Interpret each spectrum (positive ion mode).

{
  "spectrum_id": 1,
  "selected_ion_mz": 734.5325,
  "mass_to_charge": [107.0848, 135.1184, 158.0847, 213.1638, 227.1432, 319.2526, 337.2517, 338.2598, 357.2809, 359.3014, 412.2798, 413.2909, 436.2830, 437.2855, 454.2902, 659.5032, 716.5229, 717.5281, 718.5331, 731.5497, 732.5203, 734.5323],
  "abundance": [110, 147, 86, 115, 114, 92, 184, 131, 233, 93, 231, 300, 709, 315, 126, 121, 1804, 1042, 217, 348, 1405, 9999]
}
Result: [M+Na]+ of C44H73NO6; a weak lead is CCCCCC=CCC=CCCCCCCCC(=O)OC1CCC2(C)C(CCC3C2CC(O)C2(C)C(C(C)CCC(=O)NCC(=O)O)CCC32)C1 or something close to it. Likely class: Steroids and steroid derivatives. Confidence 0.54. Retention time: 9.6 min.
Fragment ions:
  107.0848: C8H11+
  213.1638: C16H21+
  227.1432: C16H19O+
  337.2517: C24H33O+
  413.2909: C23H41O6+
  716.5229: C44H71NNaO5+
  717.5281: C44H72NNaO5+•
  734.5323: C44H73NNaO6+ precursor
Possible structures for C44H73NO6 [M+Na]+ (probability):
  CCCCCC=CCC=CCCCCCCCC(=O)OC1CCC2(C)C(CCC3C2CC(O)C2(C)C(C(C)CCC(=O)NCC(=O)O)CCC32)C1: 0.54
  not listed: 0.46

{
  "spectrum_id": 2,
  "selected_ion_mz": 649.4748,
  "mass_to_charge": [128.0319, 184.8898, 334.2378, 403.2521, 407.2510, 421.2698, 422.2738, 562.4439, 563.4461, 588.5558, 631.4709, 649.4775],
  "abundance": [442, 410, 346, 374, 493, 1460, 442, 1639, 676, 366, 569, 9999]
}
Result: Likely formula C35H66N2O7 ([M+Na]+, ion C35H66N2NaO7+). Retention time: 9.6 min.

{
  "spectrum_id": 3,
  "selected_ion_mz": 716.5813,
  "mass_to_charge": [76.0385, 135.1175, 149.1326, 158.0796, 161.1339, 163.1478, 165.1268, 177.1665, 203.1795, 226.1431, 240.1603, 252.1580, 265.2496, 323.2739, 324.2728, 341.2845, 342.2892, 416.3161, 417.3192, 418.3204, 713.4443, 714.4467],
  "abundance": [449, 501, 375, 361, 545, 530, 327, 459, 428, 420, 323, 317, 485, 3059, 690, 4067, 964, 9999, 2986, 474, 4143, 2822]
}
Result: Best ion formula, uncertain: C44H78NO6+. Confidence 0.64. Retention time: 9.7 min.
Fragment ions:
  76.0385: C2H6NO2+
  135.1175: C10H15+
  163.1478: C12H19+
  203.1795: C15H23+
  226.1431: C12H20NO3+
  323.2739: C24H35+
  341.2845: C24H37O+
  416.3161: C26H42NO3+
Possible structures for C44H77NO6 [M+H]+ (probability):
  CCCCCCC(O)CCCCCCCCCCC(=O)OC1CCC2(C)C(CCC3C2CCC2(C)C(C(C)CCC(=O)NCC(=O)O)CCC32)C1 (in silico): 0.18
  not listed: 0.82

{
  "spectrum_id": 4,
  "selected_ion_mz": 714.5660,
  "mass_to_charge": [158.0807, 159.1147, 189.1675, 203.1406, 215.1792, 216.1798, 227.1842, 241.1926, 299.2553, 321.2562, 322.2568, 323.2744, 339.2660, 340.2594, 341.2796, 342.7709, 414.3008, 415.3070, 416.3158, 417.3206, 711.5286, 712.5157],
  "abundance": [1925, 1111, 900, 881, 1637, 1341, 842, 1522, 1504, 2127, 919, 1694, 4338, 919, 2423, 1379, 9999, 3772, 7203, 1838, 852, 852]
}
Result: Best ion formula, uncertain: C44H76NO6+. Confidence 0.55. Retention time: 9.7 min.
Fragment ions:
  158.0807: C7H12NO3+
  215.1792: C16H23+
  323.2744: C24H35+
  414.3008: C26H40NO3+
  416.3158: C26H42NO3+
Possible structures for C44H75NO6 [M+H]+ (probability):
  CCCCCCC(O)CC=CCCCCCCCC(=O)OC1CCC2(C)C(CCC3C2CCC2(C)C(C(C)CCC(=O)NCC(=O)O)CCC32)C1 (in silico): 0.08
  CCCCCCC(O)CC=CCCCCCCCC(=O)OC1CC2C(CCC3CCCCC32C)C2CCC(C(C)CCC(=O)NCC(=O)O)C12C (in silico): 0.03
  not listed: 0.89

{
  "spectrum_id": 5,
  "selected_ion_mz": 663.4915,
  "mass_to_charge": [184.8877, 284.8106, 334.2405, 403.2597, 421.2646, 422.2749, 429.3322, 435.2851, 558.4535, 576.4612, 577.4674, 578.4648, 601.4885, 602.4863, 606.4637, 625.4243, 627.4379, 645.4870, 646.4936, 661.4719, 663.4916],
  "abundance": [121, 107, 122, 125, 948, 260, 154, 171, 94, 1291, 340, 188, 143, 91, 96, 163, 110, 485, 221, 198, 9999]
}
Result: Ion formula C36H68N2NaO7+; adduct and structure open. A better scan would help confirm this. Retention time: 9.8 min.

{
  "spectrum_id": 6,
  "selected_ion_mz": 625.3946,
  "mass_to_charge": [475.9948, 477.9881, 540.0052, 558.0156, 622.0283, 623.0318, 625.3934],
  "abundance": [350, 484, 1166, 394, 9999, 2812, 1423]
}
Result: Best ion formula, uncertain: C32H58NaO10+. This ion alone may not settle the call. Some main peaks are unassigned, so the spectrum may be mixed. Retention time: 9.8 min.

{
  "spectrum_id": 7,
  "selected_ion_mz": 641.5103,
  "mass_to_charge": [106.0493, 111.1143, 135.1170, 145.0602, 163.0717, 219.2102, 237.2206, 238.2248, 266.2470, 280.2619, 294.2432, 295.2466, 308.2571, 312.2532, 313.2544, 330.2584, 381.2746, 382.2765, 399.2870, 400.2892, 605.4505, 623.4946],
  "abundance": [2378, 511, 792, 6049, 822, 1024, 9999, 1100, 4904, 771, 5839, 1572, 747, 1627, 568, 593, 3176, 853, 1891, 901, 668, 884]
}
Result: Likely formula C36H68N2O7 ([M+H]+, ion C36H69N2O7+). Likely class: Carboxylic acids and derivatives. Confidence 0.99. Retention time: 9.8 min.
Fragment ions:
  106.0493: C3H8NO3+
  135.1170: C10H15+
  145.0602: C5H9N2O3+
  163.0717: C5H11N2O4+
  219.2102: C16H27+
  237.2206: C16H29O+
  266.2470: C17H32NO+
  294.2432: C18H32NO2+
  308.2571: C19H34NO2+
  312.2532: C18H34NO3+
  381.2746: C21H37N2O4+
Possible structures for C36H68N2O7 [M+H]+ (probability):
  CC(C)CCCCCCCCCCCC(=O)OC(CCCCCCCCCCC(C)C)CC(=O)NCC(=O)NC(CO)C(=O)O: 0.09
  Topostin D (D640), CCCCCCCCCCCCCC(CC(=O)NCC(=O)NC(CO)C(=O)O)OC(=O)CCCCCCCCCCCC(C)C: 0.09
  NAGlySer 15:0/16:0, CCCCCCCCCCCCCCC(=O)OC(CCCCCCCC)CCCCCCC(=O)NCC(=O)NC(CO)C(=O)O: 0.05
  not listed: 0.77

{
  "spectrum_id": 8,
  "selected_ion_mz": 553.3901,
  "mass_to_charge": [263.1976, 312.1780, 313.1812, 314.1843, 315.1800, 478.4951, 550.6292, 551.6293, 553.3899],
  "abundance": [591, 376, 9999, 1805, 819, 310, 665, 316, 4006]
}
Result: Likely formula C30H58O5S ([M+Na]+, ion C30H58NaO5S+). Confidence 0.70. Retention time: 9.9 min.
Fragment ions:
  263.1976: C15H28NaO2+
  313.1812: C15H30NaO3S+
  553.3899: C30H58NaO5S+ precursor
Possible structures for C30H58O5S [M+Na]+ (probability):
  Didodecyl 3,3'-sulphinylbispropionate, CCCCCCCCCCCCOC(=O)CC[S+]([O-])CCC(=O)OCCCCCCCCCCCC: 0.37
  not listed: 0.63

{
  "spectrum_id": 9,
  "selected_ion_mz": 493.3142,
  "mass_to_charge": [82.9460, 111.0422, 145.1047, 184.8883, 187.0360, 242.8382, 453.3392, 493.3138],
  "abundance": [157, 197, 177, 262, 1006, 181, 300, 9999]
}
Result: Likely formula C26H46O7 ([M+Na]+, ion C26H46NaO7+). This ion alone may not settle the call. Confidence 0.76. Retention time: 9.9 min.
Fragment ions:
  111.0422: C4H8NaO2+
  493.3138: C26H46NaO7+ precursor

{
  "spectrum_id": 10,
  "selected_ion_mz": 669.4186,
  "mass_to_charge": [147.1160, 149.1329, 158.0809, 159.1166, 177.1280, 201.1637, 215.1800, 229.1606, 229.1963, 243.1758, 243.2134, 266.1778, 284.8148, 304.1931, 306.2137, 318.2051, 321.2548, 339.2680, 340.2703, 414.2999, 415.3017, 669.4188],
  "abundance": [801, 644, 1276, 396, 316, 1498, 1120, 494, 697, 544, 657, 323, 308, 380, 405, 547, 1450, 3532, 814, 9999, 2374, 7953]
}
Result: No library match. No formula scored well. Fragments with one fitting formula: 158.0809 C7H12NO3+, 149.1329 C11H17+. Retention time: 10.0 min.

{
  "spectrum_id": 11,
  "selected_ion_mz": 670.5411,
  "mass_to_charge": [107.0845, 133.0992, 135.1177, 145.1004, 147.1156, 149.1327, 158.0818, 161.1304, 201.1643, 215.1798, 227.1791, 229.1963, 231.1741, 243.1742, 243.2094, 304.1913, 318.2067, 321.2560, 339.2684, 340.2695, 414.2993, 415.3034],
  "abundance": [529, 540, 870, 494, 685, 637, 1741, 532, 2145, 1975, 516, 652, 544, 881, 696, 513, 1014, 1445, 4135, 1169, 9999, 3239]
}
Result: [M+H-H2O]+ of C42H73NO6; a weak lead is CCCCCCCCCCCCCCCC(=O)OC1CCC2(C)C(CCC3C2CC(O)C2(C)C(C(C)CCC(=O)NCC(=O)O)CCC32)C1 or something close to it. Confidence 0.55. Retention time: 10.0 min.
Fragment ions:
  107.0845: C8H11+
  135.1177: C10H15+
  145.1004: C11H13+
  149.1327: C11H17+
  158.0818: C7H12NO3+
  201.1643: C15H21+
  215.1798: C16H23+
  227.1791: C17H23+
  231.1741: C16H23O+
  243.1742: C17H23O+
  304.1913: C18H26NO3+
  318.2067: C19H28NO3+
  339.2684: C24H35O+
  414.2993: C26H40NO3+
Possible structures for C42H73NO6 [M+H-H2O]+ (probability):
  CCCCCCCCCCCCCCCC(=O)OC1CCC2(C)C(CCC3C2CC(O)C2(C)C(C(C)CCC(=O)NCC(=O)O)CCC32)C1: 0.55
  not listed: 0.45

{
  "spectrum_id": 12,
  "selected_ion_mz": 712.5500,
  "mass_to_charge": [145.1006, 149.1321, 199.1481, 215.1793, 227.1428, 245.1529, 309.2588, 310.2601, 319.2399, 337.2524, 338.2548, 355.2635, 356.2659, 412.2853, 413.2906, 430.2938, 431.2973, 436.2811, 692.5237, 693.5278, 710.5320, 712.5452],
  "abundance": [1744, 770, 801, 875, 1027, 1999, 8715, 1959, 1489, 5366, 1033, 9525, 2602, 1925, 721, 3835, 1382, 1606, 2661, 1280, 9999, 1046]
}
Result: Likely formula C44H73NO6 ([M+H]+, ion C44H74NO6+). Retention time: 10.0 min.

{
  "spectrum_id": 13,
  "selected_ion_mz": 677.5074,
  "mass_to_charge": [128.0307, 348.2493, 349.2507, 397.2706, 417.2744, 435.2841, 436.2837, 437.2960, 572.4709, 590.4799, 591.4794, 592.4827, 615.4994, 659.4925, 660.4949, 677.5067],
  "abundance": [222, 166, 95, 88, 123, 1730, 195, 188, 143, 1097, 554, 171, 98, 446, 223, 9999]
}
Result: [M+Na]+ of C37H70N2O7; a weak lead is CC(C)CCCCCCCCCCCC(=O)OC(CCCCCCCCCCCC(C)C)CC(=O)NCC(=O)NC(CO)C(=O)O or something close to it. A better scan would help confirm this. Confidence 0.59. Retention time: 10.0 min.
Fragment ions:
  397.2706: C21H37N2O5+
  435.2841: C22H40N2NaO5+
  590.4799: C36H64NO5+
  677.5067: C37H70N2NaO7+ precursor
Possible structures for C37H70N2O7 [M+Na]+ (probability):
  CC(C)CCCCCCCCCCCC(=O)OC(CCCCCCCCCCCC(C)C)CC(=O)NCC(=O)NC(CO)C(=O)O: 0.59
  not listed: 0.41

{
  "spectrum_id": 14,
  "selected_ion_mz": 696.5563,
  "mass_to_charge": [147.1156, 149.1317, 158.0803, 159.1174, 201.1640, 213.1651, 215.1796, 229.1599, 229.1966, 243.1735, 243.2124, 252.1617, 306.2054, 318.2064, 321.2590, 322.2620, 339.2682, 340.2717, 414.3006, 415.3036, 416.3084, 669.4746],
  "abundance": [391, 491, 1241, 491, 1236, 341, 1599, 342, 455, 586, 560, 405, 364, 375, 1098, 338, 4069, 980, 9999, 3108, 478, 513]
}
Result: Best ion formula, uncertain: C44H74NO5+. Confidence 0.81. Retention time: 10.0 min.
Fragment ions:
  149.1317: C11H17+
  158.0803: C7H12NO3+
  159.1174: C12H15+
  201.1640: C15H21+
  215.1796: C16H23+
  243.1735: C17H23O+
  339.2682: C24H35O+
  414.3006: C26H40NO3+

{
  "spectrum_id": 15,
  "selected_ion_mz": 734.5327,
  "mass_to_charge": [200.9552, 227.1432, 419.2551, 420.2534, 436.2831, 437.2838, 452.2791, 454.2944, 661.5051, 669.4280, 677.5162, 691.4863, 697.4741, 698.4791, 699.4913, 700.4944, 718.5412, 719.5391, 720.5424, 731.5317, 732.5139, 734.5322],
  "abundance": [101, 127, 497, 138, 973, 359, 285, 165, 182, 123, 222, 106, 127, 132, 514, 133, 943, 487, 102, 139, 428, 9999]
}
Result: Ion formula C44H73NNaO6+; adduct and structure open. This ion alone may not settle the call. Retention time: 10.0 min.

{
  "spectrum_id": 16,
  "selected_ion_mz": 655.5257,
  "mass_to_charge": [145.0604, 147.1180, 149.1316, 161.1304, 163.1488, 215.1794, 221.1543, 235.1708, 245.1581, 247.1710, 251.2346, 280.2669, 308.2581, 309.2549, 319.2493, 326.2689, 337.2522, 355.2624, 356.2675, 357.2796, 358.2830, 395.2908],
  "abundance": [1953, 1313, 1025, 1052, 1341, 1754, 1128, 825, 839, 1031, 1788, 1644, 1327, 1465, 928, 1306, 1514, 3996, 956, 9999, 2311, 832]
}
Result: Likely formula C37H70N2O7 ([M+H]+, ion C37H71N2O7+). Likely class: Carboxylic acids and derivatives. A better scan would help confirm this. Confidence 0.92. Retention time: 10.1 min.
Fragment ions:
  145.0604: C5H9N2O3+
  149.1316: C11H17+
  163.1488: C12H19+
  215.1794: C16H23+
  221.1543: C14H21O2+
  308.2581: C19H34NO2+
  326.2689: C19H36NO3+
  337.2522: C24H33O+
  355.2624: C24H35O2+
  357.2796: C24H37O2+
  395.2908: C22H39N2O4+
Possible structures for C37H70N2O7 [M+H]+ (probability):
  CC(C)CCCCCCCCCCCC(=O)OC(CCCCCCCCCCCC(C)C)CC(=O)NCC(=O)NC(CO)C(=O)O: 0.30
  NAGlySer 15:0/17:0, CCCCCCCCCCCCCCC(=O)OC(CCCCCCCC)CCCCCCCC(=O)NCC(=O)NC(CO)C(=O)O: 0.13
  CCCC(C)CCCCCCCCCC(CC(=O)NCC(=O)NC(CO)C(=O)O)OC(=O)CCCCCCCCCCCC(C)C: 0.04
  not listed: 0.53

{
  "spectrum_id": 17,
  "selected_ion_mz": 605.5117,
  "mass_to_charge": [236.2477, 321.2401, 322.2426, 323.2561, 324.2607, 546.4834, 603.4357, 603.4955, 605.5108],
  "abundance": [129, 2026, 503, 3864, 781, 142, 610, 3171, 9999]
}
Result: Likely formula C36H70O5 ([M+Na]+, ion C36H70NaO5+). Likely class: Fatty Acyls. This ion alone may not settle the call. Confidence 0.88. Retention time: 10.2 min.
Fragment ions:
  321.2401: C18H34NaO3+
  323.2561: C18H36NaO3+
  605.5108: C36H70NaO5+ precursor

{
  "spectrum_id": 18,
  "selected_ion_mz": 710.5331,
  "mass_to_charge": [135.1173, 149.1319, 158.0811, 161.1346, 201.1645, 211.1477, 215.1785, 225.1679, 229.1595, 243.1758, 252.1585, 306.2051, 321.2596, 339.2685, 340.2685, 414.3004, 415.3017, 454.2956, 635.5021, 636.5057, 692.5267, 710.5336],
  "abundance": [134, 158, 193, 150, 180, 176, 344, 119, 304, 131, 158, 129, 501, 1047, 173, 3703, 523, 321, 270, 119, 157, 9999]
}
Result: Likely formula C42H73NO6 ([M+Na]+, ion C42H73NNaO6+). Likely class: Steroids and steroid derivatives. This ion alone may not settle the call. Confidence 0.90. Retention time: 10.2 min.
Fragment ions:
  149.1319: C11H17+
  158.0811: C7H12NO3+
  201.1645: C15H21+
  211.1477: C16H19+
  215.1785: C16H23+
  229.1595: C16H21O+
  252.1585: C14H22NO3+
  339.2685: C24H35O+
  414.3004: C26H40NO3+
  710.5336: C42H73NNaO6+ precursor

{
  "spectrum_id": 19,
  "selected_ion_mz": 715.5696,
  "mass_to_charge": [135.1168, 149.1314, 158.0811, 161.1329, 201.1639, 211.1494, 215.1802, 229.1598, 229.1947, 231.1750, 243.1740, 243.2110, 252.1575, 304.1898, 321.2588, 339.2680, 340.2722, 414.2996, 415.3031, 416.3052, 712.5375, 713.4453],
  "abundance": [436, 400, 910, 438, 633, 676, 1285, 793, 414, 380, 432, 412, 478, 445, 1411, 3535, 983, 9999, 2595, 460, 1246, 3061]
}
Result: Likely formula C44H75NO6 ([M+H]+, ion C44H76NO6+). Likely class: Steroids and steroid derivatives. What was isolated is the M+1 isotope of that ion. Confidence 0.85. Retention time: 10.2 min.

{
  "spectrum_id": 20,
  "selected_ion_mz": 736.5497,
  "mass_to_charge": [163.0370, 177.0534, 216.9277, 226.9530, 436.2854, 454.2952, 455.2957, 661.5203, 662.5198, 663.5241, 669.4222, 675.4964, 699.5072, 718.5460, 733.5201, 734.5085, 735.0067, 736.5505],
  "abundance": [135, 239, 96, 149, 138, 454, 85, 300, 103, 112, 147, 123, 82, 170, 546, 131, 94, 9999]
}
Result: Best ion formula, uncertain: C44H75NNaO6+. A better scan would help confirm this. Retention time: 10.3 min.

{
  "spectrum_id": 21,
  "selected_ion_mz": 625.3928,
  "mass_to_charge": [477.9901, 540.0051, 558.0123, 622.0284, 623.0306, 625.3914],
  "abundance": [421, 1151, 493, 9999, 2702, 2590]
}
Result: Best ion formula, uncertain: C32H58NaO10+. This ion alone may not settle the call. Some main peaks are unassigned, so the spectrum may be mixed. Retention time: 10.3 min.

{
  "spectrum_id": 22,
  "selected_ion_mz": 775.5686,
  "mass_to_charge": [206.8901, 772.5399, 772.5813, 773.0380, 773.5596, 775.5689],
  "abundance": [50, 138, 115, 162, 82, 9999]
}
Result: Best ion formula, uncertain: C44H80NaO9+. This ion alone may not settle the call. Retention time: 10.4 min.

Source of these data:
Sample origin: Homo sapiens
Acquired on: maXis
Preparation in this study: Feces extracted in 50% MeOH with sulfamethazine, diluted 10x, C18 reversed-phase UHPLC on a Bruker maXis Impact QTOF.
Method: C18 RP-UHPLC, Bruker maXis Impact
Clinical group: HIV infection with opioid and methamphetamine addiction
Material: feces
Treatment: no buffer
Extract: 50% methanol
Dataset: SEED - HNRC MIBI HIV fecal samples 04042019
Keywords: CMI, SEED, HIV, fecal, Human
